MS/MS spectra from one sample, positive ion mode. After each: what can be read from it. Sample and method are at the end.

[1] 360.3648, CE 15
65.0290 | 1
71.0797 | 1
91.0471 | 10
95.0638 | 1
98.9651 | 1
105.0652 | 1
122.9699 | 1
131.0946 | 1
142.1531 | 2
223.7845 | 1
233.8836 | 1
261.9055 | 1
268.2974 | 35 "C18H38N+ (C7H8 lost)"
269.2969 | 4
269.3044 | 5
270.3050 | 1
274.7811 | 1
291.0881 | 1
296.7166 | 1
298.9384 | 1
332.7466 | 1
341.1209 | 1
344.0828 | 1
360.3644 | 100 "C25H46N+ precursor"
-> [M]+ of C25H46N; probably Cetalkonium, CCCCCCCCCCCCCCCC[N+](C)(C)Cc1ccccc1 or a near isomer. Class: Benzene and substituted derivatives. A better scan would help confirm this. Observed at 151 s.
Chance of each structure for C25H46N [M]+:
Cetalkonium, CCCCCCCCCCCCCCCC[N+](C)(C)Cc1ccccc1: 87%
none of these: 13%

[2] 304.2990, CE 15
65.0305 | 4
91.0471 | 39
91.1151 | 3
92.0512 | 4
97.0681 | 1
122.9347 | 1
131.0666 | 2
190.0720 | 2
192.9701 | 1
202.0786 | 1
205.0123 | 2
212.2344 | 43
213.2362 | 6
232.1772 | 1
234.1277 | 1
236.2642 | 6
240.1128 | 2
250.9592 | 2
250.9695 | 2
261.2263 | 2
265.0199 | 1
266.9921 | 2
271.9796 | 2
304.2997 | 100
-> Benzododecinium, CCCCCCCCCCCC[N+](C)(C)Cc1ccccc1 or a close isomer (C21H38N, [M]+). Observed at 151 s.

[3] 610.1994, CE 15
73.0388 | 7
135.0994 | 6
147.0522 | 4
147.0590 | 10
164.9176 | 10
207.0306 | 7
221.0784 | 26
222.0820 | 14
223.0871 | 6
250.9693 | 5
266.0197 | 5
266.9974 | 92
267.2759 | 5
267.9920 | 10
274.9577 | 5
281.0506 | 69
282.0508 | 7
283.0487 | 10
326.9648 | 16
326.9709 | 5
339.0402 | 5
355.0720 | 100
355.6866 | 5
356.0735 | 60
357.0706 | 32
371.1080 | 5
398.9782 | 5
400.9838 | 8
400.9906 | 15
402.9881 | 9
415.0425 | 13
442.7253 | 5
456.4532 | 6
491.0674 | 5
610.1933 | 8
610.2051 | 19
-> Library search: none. Formula: undetermined. Observed at 152 s.

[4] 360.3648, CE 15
58.0550 | 1
65.0498 | 1
67.0460 | 1
91.0465 | 12
98.9659 | 1
175.9096 | 1
230.0500 | 1
251.0249 | 1
255.0894 | 1
255.9569 | 1
262.9123 | 1
268.2982 | 42 "C18H38N+ (C7H8 lost)"
269.2974 | 3
269.3038 | 7
270.0482 | 1
290.2428 | 1
326.9658 | 1
341.2529 | 1
360.3653 | 100
-> [M]+ of C25H46N; a weak lead is Cetalkonium, CCCCCCCCCCCCCCCC[N+](C)(C)Cc1ccccc1 or something close to it. Observed at 152 s.
Chance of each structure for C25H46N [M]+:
Cetalkonium, CCCCCCCCCCCCCCCC[N+](C)(C)Cc1ccccc1: 65%
none of these: 35%

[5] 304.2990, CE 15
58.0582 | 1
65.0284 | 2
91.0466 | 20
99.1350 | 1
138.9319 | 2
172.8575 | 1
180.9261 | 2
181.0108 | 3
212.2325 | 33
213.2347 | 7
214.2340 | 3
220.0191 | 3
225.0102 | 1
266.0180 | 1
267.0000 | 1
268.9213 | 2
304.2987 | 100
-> Ion formula C21H38N+; adduct and structure open. A better scan would help confirm this. Observed at 153 s.

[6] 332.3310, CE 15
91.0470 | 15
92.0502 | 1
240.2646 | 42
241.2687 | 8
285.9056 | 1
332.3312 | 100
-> Ion formula C23H42N+; adduct and structure open. A better scan would help confirm this. Observed at 154 s.

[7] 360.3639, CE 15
58.0565 | 1
65.0299 | 1
71.9664 | 1
91.0471 | 15
91.0771 | 1
91.1052 | 1
134.0880 | 1
168.0760 | 1
194.1318 | 1
207.0703 | 1
217.9440 | 1
241.9082 | 1
248.7238 | 1
262.8439 | 1
268.2975 | 33 "C18H38N+ (C7H8 lost)"
268.8432 | 1
269.2985 | 3
269.3047 | 2
270.3019 | 1
270.3102 | 1
290.8160 | 1
299.9727 | 1
303.9473 | 1
321.2049 | 1
327.9919 | 1
360.3642 | 100 "C25H46N+ precursor"
-> [M]+ of C25H46N; probably Cetalkonium, CCCCCCCCCCCCCCCC[N+](C)(C)Cc1ccccc1 or a near isomer. A better scan would help confirm this. Observed at 154 s.
Chance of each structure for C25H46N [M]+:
Cetalkonium, CCCCCCCCCCCCCCCC[N+](C)(C)Cc1ccccc1: 89%
none of these: 11%

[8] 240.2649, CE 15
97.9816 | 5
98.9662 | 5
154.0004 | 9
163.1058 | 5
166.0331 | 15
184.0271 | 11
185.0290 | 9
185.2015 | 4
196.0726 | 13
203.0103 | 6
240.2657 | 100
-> Ion formula C16H34N+; adduct and structure open. May be an in-source fragment. Observed at 155 s.

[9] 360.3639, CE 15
65.0309 | 1
67.9499 | 1
91.0471 | 14
92.0501 | 3
99.9650 | 1
141.8977 | 1
149.0179 | 1
159.8955 | 1
195.0849 | 1
196.0829 | 1
212.2352 | 1
219.9048 | 1
258.9516 | 1
268.2963 | 51 "C18H38N+ (C7H8 lost)"
269.3002 | 14
270.2406 | 1
290.0947 | 1
292.1501 | 1
302.7860 | 1
321.2004 | 1
342.0211 | 1
343.2540 | 2
351.4309 | 1
360.3638 | 100 "C25H46N+ precursor"
-> [M]+ of C25H46N; a weak lead is Cetalkonium, CCCCCCCCCCCCCCCC[N+](C)(C)Cc1ccccc1 or something close to it. Observed at 155 s.
Chance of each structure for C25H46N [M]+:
Cetalkonium, CCCCCCCCCCCCCCCC[N+](C)(C)Cc1ccccc1: 66%
none of these: 34%

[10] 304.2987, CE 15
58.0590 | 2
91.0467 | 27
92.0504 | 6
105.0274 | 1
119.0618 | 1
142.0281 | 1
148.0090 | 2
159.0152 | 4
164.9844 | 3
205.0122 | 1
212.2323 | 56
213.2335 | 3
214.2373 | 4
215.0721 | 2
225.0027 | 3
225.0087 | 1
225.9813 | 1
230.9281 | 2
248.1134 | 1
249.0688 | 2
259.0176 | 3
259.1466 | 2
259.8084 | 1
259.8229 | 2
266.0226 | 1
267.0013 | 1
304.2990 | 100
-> Ion formula C21H38N+; adduct and structure open. Observed at 155 s.

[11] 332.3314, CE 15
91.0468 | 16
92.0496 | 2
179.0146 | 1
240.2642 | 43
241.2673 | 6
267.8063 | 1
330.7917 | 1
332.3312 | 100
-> Ion formula C23H42N+; adduct and structure open. A better scan would help confirm this. Observed at 156 s.

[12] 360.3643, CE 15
91.0470 | 26
107.8743 | 1
172.9525 | 1
182.9608 | 1
190.0245 | 1
203.2074 | 1
211.9903 | 1
212.2256 | 1
217.9106 | 1
219.0943 | 1
228.7744 | 1
267.1079 | 1
268.2969 | 41 "C18H38N+ (C7H8 lost)"
269.2949 | 3
269.3015 | 4
270.3030 | 1
283.1307 | 1
327.1828 | 1
329.3830 | 1
351.7666 | 1
360.3643 | 100 "C25H46N+ precursor"
-> [M]+ of C25H46N; probably Cetalkonium, CCCCCCCCCCCCCCCC[N+](C)(C)Cc1ccccc1 or a near isomer. A better scan would help confirm this. Observed at 156 s.
Chance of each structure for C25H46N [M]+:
Cetalkonium, CCCCCCCCCCCCCCCC[N+](C)(C)Cc1ccccc1: 89%
none of these: 11%

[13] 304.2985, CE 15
58.0582 | 1
91.0465 | 14
92.0505 | 19 "C6H6N+"
98.9805 | 3
118.9337 | 3
122.0895 | 2
148.0682 | 1
177.1090 | 2
178.9583 | 3
180.1130 | 1
181.0136 | 2
192.1352 | 2
212.0600 | 2
212.2344 | 57 "C14H30N+ (C7H8 lost)"
212.2413 | 8
213.2339 | 8
224.9991 | 5
225.9234 | 2
246.7950 | 1
248.9876 | 3
249.9801 | 2
254.0797 | 2
265.0108 | 3
266.9926 | 2
267.2701 | 2
291.9702 | 6
298.7000 | 2
304.2997 | 100 "C21H38N+ precursor"
-> [M]+ of C21H38N; a weak lead is Benzododecinium, CCCCCCCCCCCC[N+](C)(C)Cc1ccccc1 or something close to it. Observed at 157 s.
Chance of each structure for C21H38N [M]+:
Benzododecinium, CCCCCCCCCCCC[N+](C)(C)Cc1ccccc1: 56%
none of these: 44%

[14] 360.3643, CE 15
59.0617 | 1
65.0308 | 1
91.0061 | 1
91.0469 | 17
94.8917 | 1
119.0797 | 1
134.0910 | 1
135.0508 | 1
161.1139 | 1
170.0884 | 1
182.1839 | 1
214.0572 | 1
218.9067 | 1
229.8609 | 1
231.1020 | 1
260.2348 | 1
268.2972 | 44 "C18H38N+ (C7H8 lost)"
269.3013 | 8
274.8534 | 1
277.9567 | 1
280.9038 | 1
286.3087 | 1
299.1951 | 1
319.7594 | 1
325.8271 | 1
344.6726 | 1
360.3640 | 100 "C25H46N+ precursor"
-> [M]+ of C25H46N; probably Cetalkonium, CCCCCCCCCCCCCCCC[N+](C)(C)Cc1ccccc1 or a near isomer. Class: Benzene and substituted derivatives. A better scan would help confirm this. Observed at 157 s.
Chance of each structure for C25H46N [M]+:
Cetalkonium, CCCCCCCCCCCCCCCC[N+](C)(C)Cc1ccccc1: 89%
none of these: 11%

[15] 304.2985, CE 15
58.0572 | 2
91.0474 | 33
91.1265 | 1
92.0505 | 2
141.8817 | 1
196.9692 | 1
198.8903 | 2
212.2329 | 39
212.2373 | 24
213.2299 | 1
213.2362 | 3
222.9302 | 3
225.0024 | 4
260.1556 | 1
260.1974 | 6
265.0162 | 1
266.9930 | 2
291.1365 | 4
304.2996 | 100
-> Ion formula C21H38N+; adduct and structure open. Observed at 157 s.

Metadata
Mass spectrometer: Waters SYNAPT G2-S
